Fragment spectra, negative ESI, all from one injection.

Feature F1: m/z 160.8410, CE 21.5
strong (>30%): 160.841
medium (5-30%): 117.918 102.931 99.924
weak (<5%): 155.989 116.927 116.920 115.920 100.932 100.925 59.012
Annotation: Reads as inorganic or metal-containing ion. The spectrum may be mixed. Elutes at 1860 s.

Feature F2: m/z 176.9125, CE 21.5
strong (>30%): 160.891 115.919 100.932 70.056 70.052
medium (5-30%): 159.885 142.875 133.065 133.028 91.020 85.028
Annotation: Reads as inorganic or metal-containing ion. This scan alone may not settle the call. Elutes at 1861 s.

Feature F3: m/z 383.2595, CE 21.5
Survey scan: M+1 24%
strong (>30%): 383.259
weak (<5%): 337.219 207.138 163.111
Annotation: Likely formula C25H36O3 ([M-H]-, ion C25H35O3-). Elutes at 1862 s.

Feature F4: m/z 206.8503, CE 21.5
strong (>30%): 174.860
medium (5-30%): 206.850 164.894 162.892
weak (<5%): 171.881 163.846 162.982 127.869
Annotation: Reads as inorganic or metal-containing ion. The spectrum may be mixed. Elutes at 1861 s.

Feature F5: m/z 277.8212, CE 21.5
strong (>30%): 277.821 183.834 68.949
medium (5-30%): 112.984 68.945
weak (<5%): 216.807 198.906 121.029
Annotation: Reads as inorganic or metal-containing ion. Elutes at 1860 s.

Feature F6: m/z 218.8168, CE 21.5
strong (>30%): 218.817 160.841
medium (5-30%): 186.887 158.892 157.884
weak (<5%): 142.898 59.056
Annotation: Reads as inorganic or metal-containing ion. Elutes at 1861 s.

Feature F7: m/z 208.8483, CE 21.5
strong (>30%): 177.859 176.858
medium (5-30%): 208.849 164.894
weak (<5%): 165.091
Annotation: Reads as inorganic or metal-containing ion. Elutes at 1862 s.

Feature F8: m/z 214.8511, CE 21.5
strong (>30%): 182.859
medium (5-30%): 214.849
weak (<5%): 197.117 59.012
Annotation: Reads as inorganic or metal-containing ion. This scan alone may not settle the call. The spectrum may be mixed. Elutes at 1858 s.

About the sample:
Species: Solanum lycopersicum
Instrument: Thermo Q Exactive Plus Orbitrap
Sample: method: C30 reversed phase, negative mode; material: roots; treatment: control (no waterlogging); extract: isopropanol/chloroform/methanol lipid extraction; strain: Moneymaker; chromatography: Reversed phase; Thermo Accucore C30 (150 x 2.1mm,2.6um)
Dataset: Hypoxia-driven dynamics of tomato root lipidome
